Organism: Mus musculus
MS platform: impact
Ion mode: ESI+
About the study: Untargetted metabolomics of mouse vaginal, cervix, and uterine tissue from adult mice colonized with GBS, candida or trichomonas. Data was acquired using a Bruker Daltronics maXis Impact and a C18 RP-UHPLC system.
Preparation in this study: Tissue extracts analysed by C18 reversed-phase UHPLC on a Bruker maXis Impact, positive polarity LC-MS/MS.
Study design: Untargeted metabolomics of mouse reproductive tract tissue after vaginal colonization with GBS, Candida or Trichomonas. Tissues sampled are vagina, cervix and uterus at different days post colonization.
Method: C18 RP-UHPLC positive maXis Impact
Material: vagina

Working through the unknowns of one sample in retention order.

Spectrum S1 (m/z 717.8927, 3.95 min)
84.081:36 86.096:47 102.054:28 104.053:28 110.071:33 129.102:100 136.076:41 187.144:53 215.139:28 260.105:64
By mass alone: 136.076 C8H10NO+, 129.102 C6H13N2O+, 110.071 C5H8N3+, 102.054 C4H8NO2+, 86.096 C5H12N+, 84.081 C5H10N+.

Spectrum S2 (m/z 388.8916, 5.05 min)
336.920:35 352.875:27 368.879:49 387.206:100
Reads as inorganic or metal-containing ion. (p = 0.65)

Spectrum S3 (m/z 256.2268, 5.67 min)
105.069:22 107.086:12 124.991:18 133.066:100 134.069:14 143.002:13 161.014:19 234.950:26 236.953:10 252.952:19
Unassigned.

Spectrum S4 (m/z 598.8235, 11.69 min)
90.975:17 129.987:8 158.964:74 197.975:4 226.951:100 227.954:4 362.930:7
Reads as inorganic or metal-containing ion. (p = 0.80)
